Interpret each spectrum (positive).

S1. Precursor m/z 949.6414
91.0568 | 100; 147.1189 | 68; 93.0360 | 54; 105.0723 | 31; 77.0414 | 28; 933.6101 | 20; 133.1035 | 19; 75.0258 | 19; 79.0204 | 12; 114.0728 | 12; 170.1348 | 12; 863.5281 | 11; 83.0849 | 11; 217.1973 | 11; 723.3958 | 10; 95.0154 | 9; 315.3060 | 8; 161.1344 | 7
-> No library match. Formula: undetermined. Fragments with one fitting formula: 83.0849 C6H11+. RT = 5.8 min

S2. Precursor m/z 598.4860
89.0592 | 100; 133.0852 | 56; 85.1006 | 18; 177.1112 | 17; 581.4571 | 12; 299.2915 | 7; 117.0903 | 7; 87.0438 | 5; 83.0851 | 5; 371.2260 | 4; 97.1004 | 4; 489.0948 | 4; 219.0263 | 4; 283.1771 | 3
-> [M+NH4]+ of C31H64O9; a weak lead is CCCCCCCCCCCCCCCOCCOCCOCCOCCOCCOCCOCCOCCO or something close to it. Likely class: Organooxygen compounds. RT = 5.8 min.
Candidates for C31H64O9 [M+NH4]+, with the chance of each: CCCCCCCCCCCCCCCOCCOCCOCCOCCOCCOCCOCCOCCO: 0.68; not listed: 0.32
Fragment ions: 83.0851 C6H11+; 85.1006 C6H13+; 87.0438 C4H7O2+; 117.0903 C6H13O2+; 299.2915 C19H39O2+; 371.2260 C16H35O9+; 581.4571 C31H65O9+ loss of NH3

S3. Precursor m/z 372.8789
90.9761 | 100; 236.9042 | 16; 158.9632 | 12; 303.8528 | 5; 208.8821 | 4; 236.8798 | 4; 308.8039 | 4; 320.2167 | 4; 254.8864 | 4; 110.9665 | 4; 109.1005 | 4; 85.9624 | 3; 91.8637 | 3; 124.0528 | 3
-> Likely inorganic or metal-containing ion. RT = 7.7 min

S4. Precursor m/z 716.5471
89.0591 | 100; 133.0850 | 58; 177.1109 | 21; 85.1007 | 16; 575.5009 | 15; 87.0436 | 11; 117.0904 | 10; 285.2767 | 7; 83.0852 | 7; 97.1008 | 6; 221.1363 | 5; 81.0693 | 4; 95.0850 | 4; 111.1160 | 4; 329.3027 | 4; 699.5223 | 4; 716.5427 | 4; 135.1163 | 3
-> [M+NH4]+ of C36H74O12; a weak lead is CCCCCCCCCCCCCCOCCOCCOCCOCCOCCOCCOCCOCCOCCOCCOCCO or something close to it. Likely class: Organooxygen compounds. RT = 5.6 min.
Candidates for C36H74O12 [M+NH4]+, with the chance of each: CCCCCCCCCCCCCCOCCOCCOCCOCCOCCOCCOCCOCCOCCOCCOCCO: 0.69; not listed: 0.31
Fragment ions: 81.0693 C6H9+; 83.0852 C6H11+; 85.1007 C6H13+; 87.0436 C4H7O2+; 89.0591 C4H9O2+; 95.0850 C7H11+; 97.1008 C7H13+; 111.1160 C8H15+; 117.0904 C6H13O2+; 133.0850 C6H13O3+; 177.1109 C8H17O4+; 221.1363 C10H21O5+; 285.2767 C18H37O2+; 716.5427 precursor

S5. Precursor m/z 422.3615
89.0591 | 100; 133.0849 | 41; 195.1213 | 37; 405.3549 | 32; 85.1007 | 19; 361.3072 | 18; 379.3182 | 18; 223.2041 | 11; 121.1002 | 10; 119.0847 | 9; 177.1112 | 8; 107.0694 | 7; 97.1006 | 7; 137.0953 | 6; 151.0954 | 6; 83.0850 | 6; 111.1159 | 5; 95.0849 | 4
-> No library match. Formula: undetermined. Fragments with one fitting formula: 151.0954 C6H15O4+, 137.0953 C9H13O+, 133.0849 C6H13O3+, 121.1002 C9H13+, 119.0847 C9H11+, 107.0694 C4H11O3+, 97.1006 C7H13+, 89.0591 C4H9O2+, 85.1007 C6H13+, 83.0850 C6H11+. Possible markers: 133.0849 (polyethylene glycol unit), 89.0591 (polyethylene glycol unit). RT = 5.7 min

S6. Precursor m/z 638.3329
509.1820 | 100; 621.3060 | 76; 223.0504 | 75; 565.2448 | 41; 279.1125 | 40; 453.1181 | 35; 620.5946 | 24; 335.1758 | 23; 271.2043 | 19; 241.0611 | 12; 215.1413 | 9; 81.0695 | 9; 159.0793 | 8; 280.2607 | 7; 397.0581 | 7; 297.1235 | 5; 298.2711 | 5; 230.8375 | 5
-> [M+NH4]+ of C33H50O7P2; best candidate, uncertain: CC(C)(C)c1ccc(OP2OCC3(CO2)COP(=O)(Oc2ccc(C(C)(C)C)cc2C(C)(C)C)OC3)c(C(C)(C)C)c1. RT = 5.8 min.
Candidates for C33H50O7P2 [M+NH4]+, with the chance of each: CC(C)(C)c1ccc(OP2OCC3(CO2)COP(=O)(Oc2ccc(C(C)(C)C)cc2C(C)(C)C)OC3)c(C(C)(C)C)c1: 0.52; not listed: 0.48
Fragment ions: 81.0695 C6H9+; 159.0793 C11H11O+; 215.1413 C15H19O+; 223.0504 C11H12O3P+; 241.0611 C11H14O4P+; 271.2043 C19H27O+; 279.1125 C15H20O3P+; 280.2607 C18H34NO+; 297.1235 C15H22O4P+; 298.2711 C18H36NO2+; 397.0581 C17H19O7P2+; 453.1181 C21H27O7P2+; 509.1820 C25H35O7P2+; 565.2448 C29H43O7P2+ loss of C4H11N; 621.3060 C33H51O7P2+ loss of NH3

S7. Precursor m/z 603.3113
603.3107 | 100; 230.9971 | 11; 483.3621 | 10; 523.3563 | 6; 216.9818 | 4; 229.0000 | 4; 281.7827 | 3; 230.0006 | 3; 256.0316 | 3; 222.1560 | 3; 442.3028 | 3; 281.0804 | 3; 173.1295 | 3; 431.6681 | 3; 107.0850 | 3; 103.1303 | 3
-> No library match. Formula: undetermined. Precursor loses SO3 to 523.3563. Fragments with one fitting formula: 107.0850 C8H11+. RT = 5.7 min

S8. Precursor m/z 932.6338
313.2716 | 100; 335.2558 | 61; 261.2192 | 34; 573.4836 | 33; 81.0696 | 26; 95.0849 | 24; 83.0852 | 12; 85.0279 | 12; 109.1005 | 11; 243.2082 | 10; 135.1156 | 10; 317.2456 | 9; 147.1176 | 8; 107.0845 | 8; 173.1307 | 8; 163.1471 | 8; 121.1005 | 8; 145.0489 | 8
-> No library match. Formula: undetermined. Fragments with one fitting formula: 173.1307 C13H17+, 163.1471 C12H19+, 135.1156 C10H15+, 121.1005 C9H13+, 109.1005 C8H13+, 107.0845 C8H11+, 95.0849 C7H11+, 85.0279 C4H5O2+, 83.0852 C6H11+, 81.0696 C6H9+. RT = 6.8 min

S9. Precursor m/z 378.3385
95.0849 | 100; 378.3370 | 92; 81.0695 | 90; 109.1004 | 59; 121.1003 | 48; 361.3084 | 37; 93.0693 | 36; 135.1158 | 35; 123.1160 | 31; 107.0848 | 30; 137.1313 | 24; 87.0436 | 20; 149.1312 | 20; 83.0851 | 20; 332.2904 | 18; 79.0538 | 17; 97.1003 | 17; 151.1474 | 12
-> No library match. Formula: undetermined. Fragments with one fitting formula: 151.1474 C11H19+, 149.1312 C11H17+, 137.1313 C10H17+, 135.1158 C10H15+, 123.1160 C9H15+, 121.1003 C9H13+, 109.1004 C8H13+, 107.0848 C8H11+, 97.1003 C7H13+, 95.0849 C7H11+, 93.0693 C7H9+, 87.0436 C4H7O2+, 83.0851 C6H11+, 81.0695 C6H9+, 79.0538 C6H7+. RT = 5.6 min

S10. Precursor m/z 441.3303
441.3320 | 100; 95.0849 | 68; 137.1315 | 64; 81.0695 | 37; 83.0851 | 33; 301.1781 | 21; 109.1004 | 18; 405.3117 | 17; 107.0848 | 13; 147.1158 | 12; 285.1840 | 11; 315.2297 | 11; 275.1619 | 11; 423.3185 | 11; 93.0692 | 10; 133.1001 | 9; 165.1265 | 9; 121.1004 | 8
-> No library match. Formula candidates: C24H45N2O5+ (score 0.51, explains 81%). The first would be C24H44N2O5 as [M+H]+. Assuming C24H45N2O5+: fragments: 423.3185 C24H43N2O4+, 315.2297 C21H31O2+, 165.1265 C11H17O+, 147.1158 C11H15+, 137.1315 C10H17+, 133.1001 C10H13+, 121.1004 C9H13+, 109.1004 C8H13+, 107.0848 C8H11+, 95.0849 C7H11+, 93.0692 C7H9+, 83.0851 C6H11+, 81.0695 C6H9+. Precursor loses H2O to 423.3185. RT = 5.5 min

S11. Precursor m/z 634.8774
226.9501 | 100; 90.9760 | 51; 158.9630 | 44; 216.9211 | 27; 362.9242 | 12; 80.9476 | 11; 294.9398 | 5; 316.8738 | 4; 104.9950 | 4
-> Likely inorganic or metal-containing ion. RT = 7.7 min

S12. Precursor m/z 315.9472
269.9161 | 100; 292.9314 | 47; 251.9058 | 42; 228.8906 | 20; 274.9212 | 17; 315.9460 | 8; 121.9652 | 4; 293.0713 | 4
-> Likely inorganic or metal-containing ion. RT = 5.9 min

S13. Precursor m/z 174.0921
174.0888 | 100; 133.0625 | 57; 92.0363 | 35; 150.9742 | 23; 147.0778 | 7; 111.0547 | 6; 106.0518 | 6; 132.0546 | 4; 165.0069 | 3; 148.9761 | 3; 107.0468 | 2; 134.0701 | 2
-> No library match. Formula: undetermined. RT = 6.4 min

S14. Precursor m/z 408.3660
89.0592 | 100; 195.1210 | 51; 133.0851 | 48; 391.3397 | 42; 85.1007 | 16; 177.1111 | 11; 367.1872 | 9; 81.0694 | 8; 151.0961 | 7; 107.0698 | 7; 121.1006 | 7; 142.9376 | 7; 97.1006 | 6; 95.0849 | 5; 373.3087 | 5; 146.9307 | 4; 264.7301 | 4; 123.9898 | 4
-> [M+NH4]+ of C22H46O5; a weak lead is 2-[2-[2-(2-tetradecoxyethoxy)ethoxy]ethoxy]ethanol, CCCCCCCCCCCCCCOCCOCCOCCOCCO or something close to it. Likely class: Organooxygen compounds. RT = 5.7 min.
Candidates for C22H46O5 [M+NH4]+, with the chance of each: 2-[2-[2-(2-tetradecoxyethoxy)ethoxy]ethoxy]ethanol, CCCCCCCCCCCCCCOCCOCCOCCOCCO: 0.67; not listed: 0.33
Fragment ions: 81.0694 C6H9+; 85.1007 C6H13+; 95.0849 C7H11+; 97.1006 C7H13+; 107.0698 C4H11O3+; 121.1006 C9H13+; 151.0961 C6H15O4+; 195.1210 C8H19O5+; 391.3397 C22H47O5+ loss of NH3

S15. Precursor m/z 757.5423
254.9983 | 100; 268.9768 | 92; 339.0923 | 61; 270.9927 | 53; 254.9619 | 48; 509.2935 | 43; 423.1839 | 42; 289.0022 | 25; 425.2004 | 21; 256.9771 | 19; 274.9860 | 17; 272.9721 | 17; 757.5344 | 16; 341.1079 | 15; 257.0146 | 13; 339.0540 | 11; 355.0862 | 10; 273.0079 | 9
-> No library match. Formula: undetermined. RT = 5.8 min

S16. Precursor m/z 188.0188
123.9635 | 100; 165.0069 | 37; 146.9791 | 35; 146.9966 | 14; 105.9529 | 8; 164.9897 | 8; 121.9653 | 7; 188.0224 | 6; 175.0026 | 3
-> Likely inorganic or metal-containing ion. RT = 6.4 min

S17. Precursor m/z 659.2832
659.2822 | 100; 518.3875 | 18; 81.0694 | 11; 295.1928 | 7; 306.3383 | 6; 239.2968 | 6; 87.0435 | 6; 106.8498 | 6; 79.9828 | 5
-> Tentative composition C33H50NaO8P2+. This ion alone may not settle the call. RT = 5.6 min

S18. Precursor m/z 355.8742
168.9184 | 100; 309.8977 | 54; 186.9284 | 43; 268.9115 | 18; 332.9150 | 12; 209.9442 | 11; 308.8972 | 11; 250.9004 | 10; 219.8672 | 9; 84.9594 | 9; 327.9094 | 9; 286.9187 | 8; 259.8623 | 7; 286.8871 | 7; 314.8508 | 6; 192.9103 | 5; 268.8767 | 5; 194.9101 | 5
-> Likely inorganic or metal-containing ion. RT = 7.8 min

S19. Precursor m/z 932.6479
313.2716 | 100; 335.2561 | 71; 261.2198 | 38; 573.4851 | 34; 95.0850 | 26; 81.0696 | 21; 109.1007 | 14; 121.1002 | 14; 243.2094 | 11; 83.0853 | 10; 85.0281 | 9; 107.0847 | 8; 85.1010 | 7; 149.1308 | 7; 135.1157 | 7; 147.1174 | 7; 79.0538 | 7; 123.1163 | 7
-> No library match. Formula: undetermined. Fragments with one fitting formula: 149.1308 C11H17+, 135.1157 C10H15+, 123.1163 C9H15+, 121.1002 C9H13+, 109.1007 C8H13+, 107.0847 C8H11+, 95.0850 C7H11+, 85.1010 C6H13+, 85.0281 C4H5O2+, 83.0853 C6H11+, 81.0696 C6H9+, 79.0538 C6H7+. RT = 6.7 min

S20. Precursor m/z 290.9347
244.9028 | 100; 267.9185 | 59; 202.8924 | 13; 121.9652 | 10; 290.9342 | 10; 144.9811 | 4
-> Likely inorganic or metal-containing ion. RT = 5.9 min

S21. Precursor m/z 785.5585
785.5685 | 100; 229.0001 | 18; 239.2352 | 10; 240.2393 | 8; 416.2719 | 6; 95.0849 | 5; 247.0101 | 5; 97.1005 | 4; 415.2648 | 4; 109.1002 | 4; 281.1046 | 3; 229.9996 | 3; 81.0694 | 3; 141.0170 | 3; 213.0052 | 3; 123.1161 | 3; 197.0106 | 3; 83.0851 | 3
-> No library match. Formula: undetermined. Fragments with one fitting formula: 123.1161 C9H15+, 109.1002 C8H13+, 97.1005 C7H13+, 95.0849 C7H11+, 83.0851 C6H11+, 81.0694 C6H9+. RT = 6.1 min

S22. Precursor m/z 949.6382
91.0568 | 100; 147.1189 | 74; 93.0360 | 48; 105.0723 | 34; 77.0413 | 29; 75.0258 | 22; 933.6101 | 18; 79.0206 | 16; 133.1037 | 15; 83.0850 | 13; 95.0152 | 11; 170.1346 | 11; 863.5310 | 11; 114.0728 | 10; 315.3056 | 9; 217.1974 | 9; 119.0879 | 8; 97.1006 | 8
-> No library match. Formula: undetermined. Fragments with one fitting formula: 97.1006 C7H13+, 83.0850 C6H11+. RT = 6.3 min

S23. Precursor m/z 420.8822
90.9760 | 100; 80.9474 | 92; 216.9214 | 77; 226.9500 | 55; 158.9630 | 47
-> Likely inorganic or metal-containing ion. RT = 7.7 min

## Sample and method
Organism: Cucumis melo
Instrument: Q Exactive
Sample metadata: material: seed radicle; treatment: fengycin
Study: Bacterized roots 3 (missing samples)
Repository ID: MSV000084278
